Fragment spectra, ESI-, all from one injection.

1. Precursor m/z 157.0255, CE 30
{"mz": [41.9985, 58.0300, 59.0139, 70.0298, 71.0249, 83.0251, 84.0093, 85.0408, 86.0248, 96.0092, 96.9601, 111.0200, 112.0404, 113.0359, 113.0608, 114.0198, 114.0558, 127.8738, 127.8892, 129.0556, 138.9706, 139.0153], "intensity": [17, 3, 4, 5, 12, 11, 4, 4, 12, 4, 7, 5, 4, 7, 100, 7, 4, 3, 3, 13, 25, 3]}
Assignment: By mass alone: 114.0198 C4H4NO3-, 113.0359 C4H5N2O2-, 86.0248 C3H4NO2-, 83.0251 C3H3N2O-, 71.0249 C2H3N2O-, 70.0298 C3H4NO-. Formula: undetermined. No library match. The spectrum may be mixed. Retention 3.0 min.

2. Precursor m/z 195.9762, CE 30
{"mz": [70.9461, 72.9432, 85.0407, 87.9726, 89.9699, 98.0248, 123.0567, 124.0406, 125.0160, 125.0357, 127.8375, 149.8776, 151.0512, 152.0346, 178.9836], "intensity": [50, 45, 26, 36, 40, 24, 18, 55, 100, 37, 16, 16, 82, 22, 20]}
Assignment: Formula: undetermined. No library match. The spectrum may be mixed. Retention 3.0 min.

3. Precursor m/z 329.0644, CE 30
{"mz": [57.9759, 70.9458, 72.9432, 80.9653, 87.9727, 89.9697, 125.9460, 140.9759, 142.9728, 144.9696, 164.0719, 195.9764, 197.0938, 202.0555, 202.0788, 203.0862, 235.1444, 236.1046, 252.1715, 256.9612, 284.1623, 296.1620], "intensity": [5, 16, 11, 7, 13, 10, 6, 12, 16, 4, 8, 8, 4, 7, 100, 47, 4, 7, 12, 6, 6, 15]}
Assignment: Reads as inorganic or metal-containing ion. Retention 3.0 min.

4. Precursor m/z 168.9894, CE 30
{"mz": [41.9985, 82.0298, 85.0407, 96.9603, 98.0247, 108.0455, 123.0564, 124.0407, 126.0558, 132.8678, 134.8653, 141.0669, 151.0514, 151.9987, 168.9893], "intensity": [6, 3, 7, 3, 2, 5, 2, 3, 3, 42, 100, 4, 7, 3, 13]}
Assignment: Formula: undetermined. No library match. Retention 3.0 min.

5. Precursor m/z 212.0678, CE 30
{"mz": [71.0140, 73.0406, 74.0247, 83.0251, 85.0296, 98.0250, 99.0090, 101.0355, 109.0406, 110.0246, 116.0353, 123.0561, 127.0514, 129.0192, 140.0346, 146.0468, 151.0512, 159.0301, 177.0404, 195.0419, 202.0788, 203.0863], "intensity": [10, 17, 23, 5, 5, 7, 12, 37, 13, 17, 6, 5, 7, 42, 7, 4, 5, 4, 9, 4, 100, 48], "annotation": ["C3H3O2-", "C2H5N2O-", "C2H4NO2-", "C3H3N2O-", "C4H5O2-", "C4H4NO2-", "C4H3O3-", "C3H5N2O2-", "C5H5N2O-", "C5H4NO2-", "C4H6NO3-", "C6H7N2O-", "C5H7N2O2-", "C5H5O4-", "C6H6NO3-", "C5H8NO4-", "C7H7N2O2-", "", "", "C8H7N2O4-", "", ""]}
Assignment: Ion formula probably C8H10N3O4-. The spectrum may be mixed. Retention 3.0 min.

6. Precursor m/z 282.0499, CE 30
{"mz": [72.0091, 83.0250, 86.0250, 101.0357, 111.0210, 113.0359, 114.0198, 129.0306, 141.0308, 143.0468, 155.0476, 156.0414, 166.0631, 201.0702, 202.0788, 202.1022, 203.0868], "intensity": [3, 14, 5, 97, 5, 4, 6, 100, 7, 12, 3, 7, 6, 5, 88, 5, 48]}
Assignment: By mass alone: 141.0308 C5H5N2O3-, 114.0198 C4H4NO3-, 101.0357 C3H5N2O2-, 83.0250 C3H3N2O-. Formula: undetermined. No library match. Retention 3.0 min.

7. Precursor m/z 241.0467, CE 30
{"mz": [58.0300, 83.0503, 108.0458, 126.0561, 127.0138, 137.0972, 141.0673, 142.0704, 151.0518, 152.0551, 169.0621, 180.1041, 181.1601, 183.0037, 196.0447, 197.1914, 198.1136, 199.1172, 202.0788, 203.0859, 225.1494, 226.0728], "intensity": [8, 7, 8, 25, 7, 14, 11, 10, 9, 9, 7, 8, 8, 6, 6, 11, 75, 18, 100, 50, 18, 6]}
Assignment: The ion is C9H9N2O6-. This scan alone may not settle the call. Much of the strong signal is not assigned to this ion. Retention 3.0 min.

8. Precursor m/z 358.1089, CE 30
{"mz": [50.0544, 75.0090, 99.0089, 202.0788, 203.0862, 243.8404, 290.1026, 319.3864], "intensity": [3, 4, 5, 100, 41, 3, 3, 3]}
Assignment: By mass alone: 99.0089 C4H3O3-. Tentative formulas, best first: C22H16NO4-, score 0.76; C19H17FNO5-, score 0.23. The first would be C22H17NO4 as [M-H]-. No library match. Retention 3.0 min.

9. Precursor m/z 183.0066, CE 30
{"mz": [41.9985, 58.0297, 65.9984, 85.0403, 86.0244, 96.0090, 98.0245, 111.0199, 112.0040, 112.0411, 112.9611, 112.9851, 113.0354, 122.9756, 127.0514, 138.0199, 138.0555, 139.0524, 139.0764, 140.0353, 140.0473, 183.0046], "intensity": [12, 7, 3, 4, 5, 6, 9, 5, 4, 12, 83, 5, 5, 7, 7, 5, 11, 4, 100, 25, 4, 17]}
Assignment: By mass alone: 96.0090 C4H2NO2-, 86.0244 C3H4NO2-, 58.0297 C2H4NO-. Formula: undetermined. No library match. The spectrum may be mixed. Retention 3.0 min.

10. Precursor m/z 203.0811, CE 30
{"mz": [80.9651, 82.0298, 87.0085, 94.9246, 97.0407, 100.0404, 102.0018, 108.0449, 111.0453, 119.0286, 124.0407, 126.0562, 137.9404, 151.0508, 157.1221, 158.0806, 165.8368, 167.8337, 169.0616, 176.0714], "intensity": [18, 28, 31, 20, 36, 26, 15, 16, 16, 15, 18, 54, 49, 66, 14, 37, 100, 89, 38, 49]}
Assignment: By mass alone: 151.0508 C7H7N2O2-, 126.0562 C6H8NO2-, 124.0407 C6H6NO2-, 111.0453 C6H7O2-, 100.0404 C4H6NO2-, 97.0407 C4H5N2O-, 82.0298 C4H4NO-. Formula: undetermined. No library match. The spectrum may be mixed. Retention 3.0 min.

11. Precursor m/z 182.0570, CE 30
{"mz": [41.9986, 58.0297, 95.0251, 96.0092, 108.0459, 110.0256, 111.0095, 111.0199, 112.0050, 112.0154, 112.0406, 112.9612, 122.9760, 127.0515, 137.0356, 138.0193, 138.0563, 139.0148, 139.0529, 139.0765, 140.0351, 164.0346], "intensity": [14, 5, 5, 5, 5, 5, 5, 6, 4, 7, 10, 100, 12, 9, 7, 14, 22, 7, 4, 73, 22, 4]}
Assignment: Ion formula probably C7H8N3O3-. Another ion of the same compound would help confirm this. Much of the strong signal is not assigned to this ion. The spectrum may be mixed. Retention 3.0 min.

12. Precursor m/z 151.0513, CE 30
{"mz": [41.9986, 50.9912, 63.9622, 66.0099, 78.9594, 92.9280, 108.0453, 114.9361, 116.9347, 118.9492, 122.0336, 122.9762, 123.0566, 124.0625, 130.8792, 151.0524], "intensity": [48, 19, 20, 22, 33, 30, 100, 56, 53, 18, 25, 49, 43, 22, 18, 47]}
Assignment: Ion C7H7N2O2-, likely [M-H]- of C7H8N2O2; structure open. Retention 3.0 min.

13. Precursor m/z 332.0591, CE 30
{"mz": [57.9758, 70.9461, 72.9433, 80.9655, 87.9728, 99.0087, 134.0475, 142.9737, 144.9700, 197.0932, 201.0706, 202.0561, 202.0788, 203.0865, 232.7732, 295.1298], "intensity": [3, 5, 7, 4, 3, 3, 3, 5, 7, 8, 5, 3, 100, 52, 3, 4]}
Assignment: Reads as copper adduct ion (CuC16H17N2O2-). Retention 3.0 min.

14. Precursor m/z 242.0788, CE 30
{"mz": [58.0299, 85.0294, 96.0456, 101.0358, 108.0454, 113.0355, 123.0565, 124.0403, 126.0560, 137.0971, 141.0669, 142.0706, 151.0513, 152.0356, 152.0546, 169.0617, 184.0165, 195.0412, 198.1135, 202.0788, 203.0860, 225.1497], "intensity": [8, 8, 8, 9, 21, 11, 17, 42, 35, 13, 100, 15, 62, 40, 12, 37, 9, 23, 75, 40, 21, 17], "annotation": ["C2H4NO-", "C4H5O2-", "C5H6NO-", "C3H5N2O2-", "C6H6NO-", "C4H5N2O2-", "C6H7N2O-", "C6H6NO2-", "C6H8NO2-", "", "C6H9N2O2-", "", "C7H7N2O2-", "C7H6NO3-", "", "C7H9N2O3-", "", "C8H7N2O4-", "", "", "", ""]}
Assignment: Ion formula probably C9H12N3O5-. The spectrum may be mixed. Retention 3.0 min.

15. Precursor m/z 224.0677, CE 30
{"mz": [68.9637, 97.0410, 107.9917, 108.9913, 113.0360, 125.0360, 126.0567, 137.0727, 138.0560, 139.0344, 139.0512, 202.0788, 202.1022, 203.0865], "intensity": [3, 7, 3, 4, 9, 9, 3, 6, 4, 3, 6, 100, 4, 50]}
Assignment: Ion formula probably C9H10N3O4-. Much of the strong signal is not assigned to this ion. Retention 3.0 min.

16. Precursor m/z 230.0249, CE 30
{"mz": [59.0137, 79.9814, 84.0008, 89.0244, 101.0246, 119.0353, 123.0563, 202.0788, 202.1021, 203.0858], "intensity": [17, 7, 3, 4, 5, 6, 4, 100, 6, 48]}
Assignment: By mass alone: 101.0246 C4H5O3-, 59.0137 C2H3O2-. Formula: undetermined. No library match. Retention 3.0 min.

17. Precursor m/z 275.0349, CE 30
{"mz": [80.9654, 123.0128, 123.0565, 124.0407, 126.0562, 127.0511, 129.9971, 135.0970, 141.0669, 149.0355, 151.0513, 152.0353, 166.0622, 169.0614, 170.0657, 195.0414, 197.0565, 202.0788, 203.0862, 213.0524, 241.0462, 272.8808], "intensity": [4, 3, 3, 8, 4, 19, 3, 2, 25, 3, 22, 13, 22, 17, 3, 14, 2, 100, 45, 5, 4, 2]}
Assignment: By mass alone: 169.0614 C7H9N2O3-, 141.0669 C6H9N2O2-, 127.0511 C5H7N2O2-, 124.0407 C6H6NO2-. Formula: undetermined. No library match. Retention 3.0 min.

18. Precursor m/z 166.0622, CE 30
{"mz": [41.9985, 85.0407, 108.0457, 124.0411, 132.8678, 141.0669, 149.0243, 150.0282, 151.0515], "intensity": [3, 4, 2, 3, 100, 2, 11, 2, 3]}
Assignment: The ion is C7H8N3O2-. This scan alone may not settle the call. Much of the strong signal is not assigned to this ion. Retention 3.0 min.

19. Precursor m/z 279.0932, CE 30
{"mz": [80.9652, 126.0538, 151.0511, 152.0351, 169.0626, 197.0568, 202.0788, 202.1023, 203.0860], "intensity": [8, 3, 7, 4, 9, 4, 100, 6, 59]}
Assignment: Tentative formulas, best first: C20H11N2-, score 0.14. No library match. The spectrum may be mixed. Retention 3.0 min.

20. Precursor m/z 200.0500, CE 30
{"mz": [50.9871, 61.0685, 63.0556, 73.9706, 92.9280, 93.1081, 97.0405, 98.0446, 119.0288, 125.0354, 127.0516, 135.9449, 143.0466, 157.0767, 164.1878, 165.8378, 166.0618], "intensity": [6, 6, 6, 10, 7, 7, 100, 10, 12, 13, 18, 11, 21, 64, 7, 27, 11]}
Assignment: Mass differences fit H2S to 166.0618. By mass alone: 166.0618 C7H8N3O2-, 127.0516 C5H7N2O2-, 125.0354 C5H5N2O2-, 97.0405 C4H5N2O-. Formula: undetermined. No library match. Retention 3.0 min.

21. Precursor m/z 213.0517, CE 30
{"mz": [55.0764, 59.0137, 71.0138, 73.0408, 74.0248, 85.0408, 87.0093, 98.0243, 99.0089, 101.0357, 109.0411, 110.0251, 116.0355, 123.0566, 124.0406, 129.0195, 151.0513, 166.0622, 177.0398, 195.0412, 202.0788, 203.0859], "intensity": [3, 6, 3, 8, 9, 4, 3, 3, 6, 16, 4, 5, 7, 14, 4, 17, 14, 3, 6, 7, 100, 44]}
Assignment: Ion formula probably C8H9N2O5-. Much of the strong signal is not assigned to this ion. The spectrum may be mixed. Retention 3.0 min.

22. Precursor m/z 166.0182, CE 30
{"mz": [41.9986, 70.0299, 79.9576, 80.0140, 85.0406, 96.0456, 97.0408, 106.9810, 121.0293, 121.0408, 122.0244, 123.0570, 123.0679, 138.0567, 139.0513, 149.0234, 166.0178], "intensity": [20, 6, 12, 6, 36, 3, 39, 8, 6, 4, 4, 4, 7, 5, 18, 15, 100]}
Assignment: Ion formula probably C4H8NO4S-. The spectrum may be mixed. Retention 3.0 min.

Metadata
Instrument: Thermo Orbitrap Exploris 120
Study design: Untargeted metabolomics of wild-type and CRISPR TIGAR-knockout HT-29 Cl.16E goblet-like colon cells grown in bicarbonate-free DMEM with dialyzed serum. The design compares knockout with wild type, three biological replicates each, to see effects on the pentose phosphate pathway.
This injection: run type: pooled QC; material: Tumor cells; chromatography: HILIC; ACQUITY UPLC BEH Amide (150 x 2.1 mm, 1.7 μm)
Dataset: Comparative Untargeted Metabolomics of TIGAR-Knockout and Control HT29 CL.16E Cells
